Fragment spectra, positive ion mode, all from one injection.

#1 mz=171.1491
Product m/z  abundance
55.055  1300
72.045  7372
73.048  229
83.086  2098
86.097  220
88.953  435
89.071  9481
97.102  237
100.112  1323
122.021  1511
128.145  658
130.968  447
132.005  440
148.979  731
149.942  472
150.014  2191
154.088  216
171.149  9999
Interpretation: Fragment formulas: 89.071 C3H9N2O+, 83.086 C6H11+, 72.045 C3H6NO+. [M+H]+ of C9H18N2O; best candidate, uncertain: 3-Cyclohexyl-1,1-dimethylurea, CN(C)C(=O)NC1CCCCC1. (p = 0.62). It comes off at 4.9 min.
Structure candidates for C9H18N2O [M+H]+, most likely first: 3-Cyclohexyl-1,1-dimethylurea, CN(C)C(=O)NC1CCCCC1 0.62 | other 0.38

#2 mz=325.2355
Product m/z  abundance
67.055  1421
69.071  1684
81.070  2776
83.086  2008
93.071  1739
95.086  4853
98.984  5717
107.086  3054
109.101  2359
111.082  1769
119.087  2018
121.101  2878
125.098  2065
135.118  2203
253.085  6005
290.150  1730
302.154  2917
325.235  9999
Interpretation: Composition C17H34NaO4+; not identified further. Another ion of the same compound would help confirm this. It comes off at 4.8 min.

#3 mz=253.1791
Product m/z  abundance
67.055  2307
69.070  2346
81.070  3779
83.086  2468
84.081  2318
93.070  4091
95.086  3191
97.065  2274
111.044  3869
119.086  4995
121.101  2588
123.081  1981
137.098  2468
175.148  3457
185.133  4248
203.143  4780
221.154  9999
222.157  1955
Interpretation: Neutral losses: CH4O to 221.154. Low-mass fragments fit 121.101 C9H13+, 119.086 C9H11+, 95.086 C7H11+, 93.070 C7H9+, 83.086 C6H11+, 81.070 C6H9+, 69.070 C5H9+, 67.055 C5H7+. It comes off at 5.1 min.

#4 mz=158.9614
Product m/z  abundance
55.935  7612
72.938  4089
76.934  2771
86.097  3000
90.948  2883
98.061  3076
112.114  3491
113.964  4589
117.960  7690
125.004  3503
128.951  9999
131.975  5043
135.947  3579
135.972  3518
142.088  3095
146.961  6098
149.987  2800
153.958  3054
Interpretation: Likely inorganic or metal-containing ion. A better scan would help confirm this. (p = 0.78). It comes off at 4.9 min.

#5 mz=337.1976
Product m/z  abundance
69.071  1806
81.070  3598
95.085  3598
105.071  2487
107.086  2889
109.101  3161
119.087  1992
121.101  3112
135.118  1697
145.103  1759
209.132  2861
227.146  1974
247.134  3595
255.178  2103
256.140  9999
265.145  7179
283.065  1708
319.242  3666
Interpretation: Low-mass fragments fit 121.101 C9H13+, 109.101 C8H13+, 107.086 C8H11+, 105.071 C8H9+, 95.085 C7H11+, 81.070 C6H9+, 69.071 C5H9+. It comes off at 4.8 min.

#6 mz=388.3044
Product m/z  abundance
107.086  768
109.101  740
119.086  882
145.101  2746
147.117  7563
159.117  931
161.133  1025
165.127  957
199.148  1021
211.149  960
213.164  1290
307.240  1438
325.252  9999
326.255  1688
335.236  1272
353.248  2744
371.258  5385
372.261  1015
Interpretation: Composition C21H42NO5+; not identified further. Another ion of the same compound would help confirm this. Some main peaks are unassigned, so the spectrum may be mixed. It comes off at 4.8 min.

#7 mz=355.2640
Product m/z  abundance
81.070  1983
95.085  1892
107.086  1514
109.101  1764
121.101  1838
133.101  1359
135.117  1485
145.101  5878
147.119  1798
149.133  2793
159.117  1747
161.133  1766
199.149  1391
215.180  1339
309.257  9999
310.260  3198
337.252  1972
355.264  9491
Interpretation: Main product ions: 309.257 C23H33+, 149.133 C11H17+, 145.101 C11H13+, 81.070 C6H9+. Likely 12-Ketolithocholic acid, CC(CCC(=O)O)C1CCC2C3CCC4CC(O)CCC4(C)C3CC(=O)C12C (C24H38O4, [M+H-2H2O]+). (p = 0.70). It comes off at 4.8 min.
Structure candidates for C24H38O4 [M+H-2H2O]+, most likely first: 12-Ketolithocholic acid, CC(CCC(=O)O)C1CCC2C3CCC4CC(O)CCC4(C)C3CC(=O)C12C 0.70 | other 0.30

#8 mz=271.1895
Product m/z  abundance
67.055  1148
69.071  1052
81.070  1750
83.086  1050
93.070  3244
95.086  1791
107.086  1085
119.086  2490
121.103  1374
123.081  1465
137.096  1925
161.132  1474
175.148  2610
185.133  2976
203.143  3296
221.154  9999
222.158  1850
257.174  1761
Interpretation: Fragments: 221.154 C14H21O2+, 203.143 C14H19O+, 185.133 C14H17+, 93.070 C7H9+. Tentatively the lipid FA 14:2;O2 methyl ester (C15H26O4, [M+H]+). (p = 0.52). It comes off at 5.1 min.

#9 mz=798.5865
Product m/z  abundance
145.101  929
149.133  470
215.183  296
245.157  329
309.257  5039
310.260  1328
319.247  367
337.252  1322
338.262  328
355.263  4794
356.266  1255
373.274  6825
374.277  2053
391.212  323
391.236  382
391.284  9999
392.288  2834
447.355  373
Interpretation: Tentative composition C48H80NO8+. Another ion of the same compound would help confirm this. (p = 0.90). It comes off at 4.8 min.

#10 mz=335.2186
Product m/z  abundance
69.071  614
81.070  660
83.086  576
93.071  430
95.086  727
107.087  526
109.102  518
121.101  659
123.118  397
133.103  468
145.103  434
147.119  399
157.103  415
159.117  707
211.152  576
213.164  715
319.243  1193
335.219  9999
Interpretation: Likely formula C18H32O4 ([M+Na]+, ion C18H32NaO4+). A better scan would help confirm this. (p = 0.79). It comes off at 5.0 min.

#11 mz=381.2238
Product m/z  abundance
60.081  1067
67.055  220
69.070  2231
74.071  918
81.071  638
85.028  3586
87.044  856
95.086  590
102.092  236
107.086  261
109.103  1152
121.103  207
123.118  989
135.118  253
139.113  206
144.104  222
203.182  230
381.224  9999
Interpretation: Likely formula C19H34O6 ([M+Na]+, ion C19H34NaO6+). Another ion of the same compound would help confirm this. (p = 0.88). It comes off at 4.7 min.

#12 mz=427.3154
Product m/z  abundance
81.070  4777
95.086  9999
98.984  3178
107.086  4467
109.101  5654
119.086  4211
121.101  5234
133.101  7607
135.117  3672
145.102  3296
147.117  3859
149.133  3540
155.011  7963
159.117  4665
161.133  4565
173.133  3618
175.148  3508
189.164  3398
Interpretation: Formula candidates: C26H44NaO3+ (100% of fragment height). Low-mass fragments fit 161.133 C12H17+, 159.117 C12H15+, 133.101 C10H13+, 121.101 C9H13+, 109.101 C8H13+, 107.086 C8H11+, 95.086 C7H11+, 81.070 C6H9+. It comes off at 5.0 min.

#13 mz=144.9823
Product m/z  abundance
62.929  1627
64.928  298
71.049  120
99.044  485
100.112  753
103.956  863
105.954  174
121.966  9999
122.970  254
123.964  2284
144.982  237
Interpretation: Likely inorganic or metal-containing ion. (p = 0.80). It comes off at 5.0 min.

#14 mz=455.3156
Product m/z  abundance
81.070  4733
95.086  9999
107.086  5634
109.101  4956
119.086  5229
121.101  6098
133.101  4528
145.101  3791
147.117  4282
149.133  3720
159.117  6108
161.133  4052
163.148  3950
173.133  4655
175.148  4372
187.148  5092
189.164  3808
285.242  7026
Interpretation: Low-mass fragments fit 173.133 C13H17+, 159.117 C12H15+, 121.101 C9H13+, 119.086 C9H11+, 109.101 C8H13+, 107.086 C8H11+, 95.086 C7H11+, 81.070 C6H9+. It comes off at 5.0 min.

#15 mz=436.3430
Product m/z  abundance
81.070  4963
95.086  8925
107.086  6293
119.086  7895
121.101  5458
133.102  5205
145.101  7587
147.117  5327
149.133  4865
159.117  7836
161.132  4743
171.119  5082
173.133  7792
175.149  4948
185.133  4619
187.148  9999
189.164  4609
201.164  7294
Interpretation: Composition C26H46NO4+; not identified further. A better scan would help confirm this. (p = 0.91). It comes off at 4.8 min.

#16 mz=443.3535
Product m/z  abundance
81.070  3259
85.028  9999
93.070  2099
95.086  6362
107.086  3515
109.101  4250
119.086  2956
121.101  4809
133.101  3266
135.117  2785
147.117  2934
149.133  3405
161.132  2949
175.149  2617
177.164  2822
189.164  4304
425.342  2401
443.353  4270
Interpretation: Neutral losses: H2O to 425.342. Low-mass fragments fit 149.133 C11H17+, 133.101 C10H13+, 121.101 C9H13+, 109.101 C8H13+, 107.086 C8H11+, 95.086 C7H11+, 85.028 C4H5O2+, 81.070 C6H9+. It comes off at 4.8 min.

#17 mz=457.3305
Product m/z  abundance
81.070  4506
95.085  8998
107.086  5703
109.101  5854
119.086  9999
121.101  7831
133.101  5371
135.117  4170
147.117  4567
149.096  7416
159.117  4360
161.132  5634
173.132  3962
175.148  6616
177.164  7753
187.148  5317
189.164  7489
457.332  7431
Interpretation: Composition C29H45O4+; not identified further. A better scan would help confirm this. (p = 0.98). It comes off at 5.0 min.

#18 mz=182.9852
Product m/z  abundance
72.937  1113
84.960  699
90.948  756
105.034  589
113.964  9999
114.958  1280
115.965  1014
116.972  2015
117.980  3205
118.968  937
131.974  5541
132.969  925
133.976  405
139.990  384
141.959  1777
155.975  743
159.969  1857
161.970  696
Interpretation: Likely inorganic or metal-containing ion. (p = 0.80). It comes off at 5.0 min.

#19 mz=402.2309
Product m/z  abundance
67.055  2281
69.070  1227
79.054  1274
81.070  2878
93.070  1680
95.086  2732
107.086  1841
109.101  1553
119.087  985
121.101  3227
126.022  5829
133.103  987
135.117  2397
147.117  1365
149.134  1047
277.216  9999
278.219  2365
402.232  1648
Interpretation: Peaks explained: 277.216 C18H29O2+, 126.022 C2H8NO3S+, 121.101 C9H13+. Tentatively the lipid FA 18:3;O amide of taurine (C20H35NO5S, [M+H]+). (p = 0.62). It comes off at 4.8 min.

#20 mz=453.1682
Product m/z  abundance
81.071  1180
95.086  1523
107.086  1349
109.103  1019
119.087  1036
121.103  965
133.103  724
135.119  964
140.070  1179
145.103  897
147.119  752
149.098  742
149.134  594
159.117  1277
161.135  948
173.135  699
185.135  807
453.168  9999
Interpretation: Low-mass fragments fit 159.117 C12H15+, 107.086 C8H11+, 95.086 C7H11+, 81.071 C6H9+. It comes off at 4.9 min.

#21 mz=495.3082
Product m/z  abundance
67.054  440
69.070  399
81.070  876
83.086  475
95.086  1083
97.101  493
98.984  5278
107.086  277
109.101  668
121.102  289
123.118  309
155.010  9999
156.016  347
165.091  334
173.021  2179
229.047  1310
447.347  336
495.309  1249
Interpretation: Fragment formulas: 229.047 C6H14O7P+, 173.021 C3H10O6P+, 155.010 C3H8O5P+, 98.984 H4O4P+. Likely formula C24H47O8P ([M+H]+, ion C24H48O8P+). Class: Glycerophospholipids. (p = 0.99). It comes off at 4.8 min.

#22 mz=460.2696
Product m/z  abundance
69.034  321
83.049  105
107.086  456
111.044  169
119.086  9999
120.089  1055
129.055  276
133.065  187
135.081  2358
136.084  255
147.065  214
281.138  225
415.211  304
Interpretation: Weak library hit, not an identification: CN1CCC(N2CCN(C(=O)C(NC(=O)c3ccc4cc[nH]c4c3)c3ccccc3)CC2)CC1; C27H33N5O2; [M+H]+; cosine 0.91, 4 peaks. Low-mass fragments fit 119.086 C9H11+. It comes off at 4.9 min.

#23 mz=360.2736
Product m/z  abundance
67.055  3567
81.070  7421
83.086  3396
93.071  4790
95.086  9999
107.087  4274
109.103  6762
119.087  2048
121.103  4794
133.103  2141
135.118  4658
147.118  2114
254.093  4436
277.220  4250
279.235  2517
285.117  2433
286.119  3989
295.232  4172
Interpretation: Tentative composition C19H38NO5+. Another ion of the same compound would help confirm this. It comes off at 4.8 min.

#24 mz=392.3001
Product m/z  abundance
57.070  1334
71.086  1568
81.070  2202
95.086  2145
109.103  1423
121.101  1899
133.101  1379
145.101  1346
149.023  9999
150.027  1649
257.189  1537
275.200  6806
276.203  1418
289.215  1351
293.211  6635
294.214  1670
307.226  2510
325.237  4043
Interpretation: Fragment formulas: 325.237 C19H33O4+, 307.226 C19H31O3+, 293.211 C18H29O3+, 275.200 C18H27O2+, 95.086 C7H11+, 81.070 C6H9+. Likely formula C20H38O6 ([M+NH4]+, ion C20H42NO6+). (p = 0.95). It comes off at 5.0 min.
Structure candidates for C20H38O6 [M+NH4]+, most likely first: Dimethyl (+/-)-phloionate, COC(=O)CCCCCCCC(O)C(O)CCCCCCCC(=O)OC 0.20 | other 0.80

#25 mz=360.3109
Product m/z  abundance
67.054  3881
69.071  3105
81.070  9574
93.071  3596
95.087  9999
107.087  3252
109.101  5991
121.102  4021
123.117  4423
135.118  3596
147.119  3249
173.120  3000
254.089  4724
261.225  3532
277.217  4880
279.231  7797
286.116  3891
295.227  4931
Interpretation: Peaks explained: 279.231 C18H31O2+, 109.101 C8H13+, 95.087 C7H11+, 81.070 C6H9+. Likely formula C20H38O4 ([M+NH4]+, ion C20H42NO4+). (p = 0.85). It comes off at 4.7 min.

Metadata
Species: Mus musculus
MS platform: Q-Exactive
Preparation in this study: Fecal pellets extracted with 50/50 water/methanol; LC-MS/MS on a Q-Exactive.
This injection: extract: 50/50 water/methanol; medium: high-fat diet; time: collection 1; treatment: room air control; setting: On counter; material: feces; genotype: LDLR knockout; dose: 4 weeks; cage: 12; latitude and longitude as deposited: 32.84 N, 117.26 W
Study: Mouse Fecal Metabolites
Accession: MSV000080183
